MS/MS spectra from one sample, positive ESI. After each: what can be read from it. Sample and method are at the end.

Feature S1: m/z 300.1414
110.0703 999
156.0752 806
157.0594 269
136.0585 215 C4H10NO4+ loss of C10H12O2
115.0502 116
86.0970 102 C5H12N+
227.1139 102
209.1003 88 C8H17O6+ loss of C6H5N
121.0642 83 C8H9O+ loss of C6H13NO5
130.0466 83
111.0693 69
95.0601 64
145.0600 61
182.1084 50
120.0800 48 C8H10N+ loss of C6H12O6
93.0430 46
131.0794 46
87.0533 44
139.0468 43
83.0612 41
152.0521 40
Identity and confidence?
Likely formula C14H21NO6 ([M+H]+, ion C14H22NO6+). This scan alone may not settle the call. RT = 0.4 min

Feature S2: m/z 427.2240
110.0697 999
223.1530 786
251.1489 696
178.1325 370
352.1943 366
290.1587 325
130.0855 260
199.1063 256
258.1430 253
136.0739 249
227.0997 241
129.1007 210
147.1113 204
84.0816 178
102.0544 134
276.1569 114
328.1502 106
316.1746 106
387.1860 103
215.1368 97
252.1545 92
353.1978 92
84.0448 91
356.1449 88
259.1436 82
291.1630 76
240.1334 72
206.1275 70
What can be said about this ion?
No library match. No confident formula. Small ions: 102.0544 C4H8NO2+, 84.0448 C4H6NO+. RT = 0.5 min

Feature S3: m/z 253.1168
120.0798 999 C8H10N+ loss of C4H7NO4
103.0536 147 C8H7+ loss of C4H10N2O4
166.0837 141 C9H12NO2+ loss of C3H5NO2
121.0841 102
149.0593 42 C9H9O2+ loss of C3H8N2O2
Identity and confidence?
[M+H]+ of C12H16N2O4; probably H-Phe-Ser-OH, NC(Cc1ccccc1)C(=O)NC(CO)C(=O)O or a near isomer. Class: Carboxylic acids and derivatives. RT = 0.8 min.
Ranked candidates for C12H16N2O4 [M+H]+: 73% H-Phe-Ser-OH, NC(Cc1ccccc1)C(=O)NC(CO)C(=O)O; 27% something else

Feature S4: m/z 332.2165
173.1265 999 C8H17N2O2+ loss of C7H13NO3
128.1055 264 C7H14NO+
112.1097 108 C7H14N+
101.0708 104 C4H9N2O+
86.0960 85 C5H12N+
231.1670 79 C11H23N2O3+ loss of C4H7NO2
174.1285 71
129.1041 70
120.0824 64
187.1444 62
72.0815 57 C4H10N+
155.1160 55 C8H15N2O+ loss of C7H15NO4
Best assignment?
Likely formula C15H29N3O5 ([M+H]+, ion C15H30N3O5+). Class: Carboxylic acids and derivatives. RT = 2.3 min.
Ranked candidates for C15H29N3O5 [M+H]+: 19% Thr-Val-Ile, CCC(C)C(NC(=O)C(NC(=O)C(N)C(C)O)C(C)C)C(=O)O; 17% Thr-Val-Leu, CC(C)CC(NC(=O)C(NC(=O)C(N)C(C)O)C(C)C)C(=O)O; 64% something else

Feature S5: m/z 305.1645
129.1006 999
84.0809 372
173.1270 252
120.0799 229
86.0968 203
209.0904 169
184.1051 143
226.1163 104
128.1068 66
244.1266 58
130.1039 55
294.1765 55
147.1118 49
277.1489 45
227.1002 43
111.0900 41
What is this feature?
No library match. No confident formula. Small ions: 128.1068 C7H14NO+, 120.0799 C8H10N+, 86.0968 C5H12N+, 84.0809 C5H10N+. RT = 2.7 min

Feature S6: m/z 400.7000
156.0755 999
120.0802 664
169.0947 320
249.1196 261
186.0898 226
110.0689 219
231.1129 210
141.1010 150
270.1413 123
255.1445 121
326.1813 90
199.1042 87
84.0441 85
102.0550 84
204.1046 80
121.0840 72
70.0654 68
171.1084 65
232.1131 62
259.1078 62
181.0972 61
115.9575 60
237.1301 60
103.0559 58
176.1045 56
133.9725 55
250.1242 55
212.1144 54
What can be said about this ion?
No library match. No confident formula. Small ions: 120.0802 C8H10N+, 102.0550 C4H8NO2+, 84.0441 C4H6NO+, 70.0654 C4H8N+. RT = 2.7 min

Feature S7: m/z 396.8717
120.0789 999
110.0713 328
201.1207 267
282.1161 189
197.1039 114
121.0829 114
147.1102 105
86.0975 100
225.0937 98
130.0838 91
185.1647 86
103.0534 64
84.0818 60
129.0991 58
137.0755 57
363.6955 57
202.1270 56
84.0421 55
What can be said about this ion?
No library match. No confident formula. Small ions: 147.1102 C6H15N2O2+, 103.0534 C8H7+. RT = 2.8 min

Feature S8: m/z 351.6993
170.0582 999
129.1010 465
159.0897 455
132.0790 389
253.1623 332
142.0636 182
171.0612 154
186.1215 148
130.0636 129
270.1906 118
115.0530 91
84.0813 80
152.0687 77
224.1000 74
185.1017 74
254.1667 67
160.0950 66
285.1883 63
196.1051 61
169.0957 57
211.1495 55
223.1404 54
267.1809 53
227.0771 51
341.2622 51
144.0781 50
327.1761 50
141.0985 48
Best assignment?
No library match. No confident formula. Small ions: 142.0636 C10H8N+, 115.0530 C9H7+, 84.0813 C5H10N+. RT = 3.0 min

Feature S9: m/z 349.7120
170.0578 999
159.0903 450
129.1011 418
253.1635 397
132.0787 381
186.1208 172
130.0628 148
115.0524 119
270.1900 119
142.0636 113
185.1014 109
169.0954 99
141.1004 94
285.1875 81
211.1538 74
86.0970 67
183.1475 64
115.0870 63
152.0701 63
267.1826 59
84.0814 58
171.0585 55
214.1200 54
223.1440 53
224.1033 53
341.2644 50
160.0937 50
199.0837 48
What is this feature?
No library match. No confident formula. Small ions: 142.0636 C10H8N+, 115.0870 C5H11N2O+, 86.0970 C5H12N+, 84.0814 C5H10N+. RT = 3.0 min

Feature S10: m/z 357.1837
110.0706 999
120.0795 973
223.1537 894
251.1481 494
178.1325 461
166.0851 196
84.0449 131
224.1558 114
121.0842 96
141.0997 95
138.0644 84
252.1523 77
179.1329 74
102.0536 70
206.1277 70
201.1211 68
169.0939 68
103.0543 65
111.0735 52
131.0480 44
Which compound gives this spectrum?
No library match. No confident formula. Small ions: 120.0795 C8H10N+, 103.0543 C8H7+, 102.0536 C4H8NO2+, 84.0449 C4H6NO+. RT = 3.1 min

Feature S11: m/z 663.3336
286.1744 999 C13H24N3O4+
249.1232 323
169.0958 297 C8H13N2O2+
387.2278 146
622.0242 138
277.1144 135
287.1778 126
141.1004 114 C7H13N2O+
360.1543 94
369.2057 83
357.1776 77
332.1617 74
231.1035 72
189.1224 70 C8H17N2O3+
187.1076 63 C8H15N2O3+
314.1496 57
378.1628 55 C18H24N3O6+
528.2484 54 C24H38N3O10+ loss of C7H9N3
Identity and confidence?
Likely formula C31H46N6O10 ([M+H]+, ion C31H47N6O10+). Class: Polypeptides. RT = 3.2 min.
Ranked candidates for C31H46N6O10 [M+H]+: 19% CC(NC(=O)C1CCCN1C(=O)C(NC(=O)C(Cc1ccccc1)NC(=O)C(N)CCC(=O)O)C(C)O)C(=O)NC(C(=O)O)C(C)C (in silico); 81% something else

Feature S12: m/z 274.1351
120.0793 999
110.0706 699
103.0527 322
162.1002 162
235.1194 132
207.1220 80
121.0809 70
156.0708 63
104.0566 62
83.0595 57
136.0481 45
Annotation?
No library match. Tentative formulas, best first: C15H20N3S+ 0.86. If right, neutral C15H19N3S, [M+H]+. If C15H20N3S+: fragment formulas: 162.1002 C9H12N3+, 120.0793 C8H10N+, 110.0706 C5H8N3+, 103.0527 C8H7+, 83.0595 C4H7N2+. RT = 3.3 min

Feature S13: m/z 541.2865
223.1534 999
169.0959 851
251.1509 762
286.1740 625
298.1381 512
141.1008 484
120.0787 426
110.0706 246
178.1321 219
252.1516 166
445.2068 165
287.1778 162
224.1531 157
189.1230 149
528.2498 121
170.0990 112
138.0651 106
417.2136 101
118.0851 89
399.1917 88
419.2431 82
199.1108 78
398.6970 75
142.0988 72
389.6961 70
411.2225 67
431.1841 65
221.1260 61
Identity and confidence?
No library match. No confident formula. Small ions: 118.0851 C5H12NO2+. RT = 3.4 min

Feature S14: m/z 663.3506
302.1481 999 C16H20N3O3+
303.1505 228
136.0741 187 C8H10NO+
465.2127 165 C25H29N4O5+ loss of C10H18N2O2
199.1424 139 C10H19N2O2+
171.1474 113 C9H19N2O+
205.0941 80
466.2146 57
233.1258 53 C13H17N2O2+
188.0678 45
Which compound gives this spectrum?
[M+H]+ of C35H46N6O7; probably Tynorphin, CC(C)C(N)C(=O)NC(C(=O)NC(Cc1ccc(O)cc1)C(=O)N1CCCC1C(=O)NC(Cc1c[nH]c2ccccc12)C(=O)O)C(C)C or a near isomer. Class: Polypeptides. RT = 3.7 min.
Ranked candidates for C35H46N6O7 [M+H]+: 76% Tynorphin, CC(C)C(N)C(=O)NC(C(=O)NC(Cc1ccc(O)cc1)C(=O)N1CCCC1C(=O)NC(Cc1c[nH]c2ccccc12)C(=O)O)C(C)C; 24% something else

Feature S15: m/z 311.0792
156.0750 999 C6H10N3O2+ (piece *Nc1cc(OC)nc(OC)n1)
108.0434 380 C6H6NO+
156.0089 342
311.0782 139 C12H15N4O4S+ (precursor)
92.0490 117 C6H6N+ (piece *c1ccc(N)cc1)
154.0594 116 C6H8N3O2+ (piece *Nc1cc(OC)nc(OC)n1)
245.1004 107 C12H13N4O2+ loss of H2O2S
173.0569 82
218.0229 64
155.0663 62
157.0783 62
141.0525 44 C7H9O3+ loss of C5H6N4OS
230.0767 42
Annotation?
[M+H]+ of C12H14N4O4S, probably Sulfadimethoxine, COc1cc(NS(=O)(=O)c2ccc(N)cc2)nc(OC)n1. RT = 3.9 min.
Ranked candidates for C12H14N4O4S [M+H]+: 79% Sulfadimethoxine, COc1cc(NS(=O)(=O)c2ccc(N)cc2)nc(OC)n1; 9% sulphamoprine, COc1cc(OC)nc(NS(=O)(=O)c2ccc(N)cc2)n1; 5% Sulfadoxine, COc1ncnc(NS(=O)(=O)c2ccc(N)cc2)c1OC; 7% something else

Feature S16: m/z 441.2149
441.2153 999 C28H29N2O3+ (precursor)
208.0744 141 C14H10NO+
187.0964 80
188.1417 76 C13H18N+
395.2108 72 C27H27N2O+ loss of CH2O2
218.1142 64 C13H16NO2+
423.2069 49
205.1043 45
265.1341 36
219.1180 36
204.0999 30 C12H14NO2+
107.0477 29 C7H7O+
159.1044 27
160.1105 26 C11H14N+
236.1026 25
Identity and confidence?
Likely formula C28H28N2O3 ([M+H]+, ion C28H29N2O3+). RT = 4.3 min

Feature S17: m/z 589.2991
464.2158 999
465.2242 796 C28H33O6+ loss of C5H8N4
466.2285 312
589.2990 234 C33H41N4O6+ (precursor)
406.2121 159
421.2350 157
348.2094 152 C15H30N3O6+
467.2352 105 C28H35O6+ loss of C5H6N4
422.2375 101
392.1986 89 C28H26NO+ loss of C5H15N3O5
447.2118 85 C28H31O5+ loss of C5H10N4O
558.0215 62
393.1985 54 C20H29N2O6+ loss of C13H12N2
405.2053 54
333.1819 48 C23H25O2+
349.2092 42 C19H29N2O4+
346.1878 40 C22H24N3O+
465.1710 40 C24H25N4O6+ loss of C9H16
Identity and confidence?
Likely formula C33H40N4O6 ([M+H]+, ion C33H41N4O6+). Class: Tetrapyrroles and derivatives. RT = 4.6 min.
Ranked candidates for C33H40N4O6 [M+H]+: 13% CC=C1C(=CC2=NC(=Cc3[nH]c(CC4NC(=O)C(CC)=C4C)c(C)c3CCC(=O)O)C(CCC(=O)O)=C2C)NC(=O)C1C (in silico); 87% something else

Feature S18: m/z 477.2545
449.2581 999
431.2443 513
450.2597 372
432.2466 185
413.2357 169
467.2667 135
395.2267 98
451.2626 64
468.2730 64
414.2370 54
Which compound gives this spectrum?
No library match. No confident formula. Mass differences fit CO to 449.2581, CH2O2 + H2O to 413.2357. RT = 5.9 min

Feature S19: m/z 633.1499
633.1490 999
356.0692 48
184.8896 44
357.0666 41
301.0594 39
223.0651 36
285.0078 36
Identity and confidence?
Reads as siloxane background ion. This scan alone may not settle the call. RT = 9.0 min

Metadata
Organism: Homo sapiens
Instrument: impact
Treatment: surgery (ileocolonic resection or colectomy)
Clinical group: Crohn's disease
Material: feces
Data set: SEED Grants - IBD Fecal
Repository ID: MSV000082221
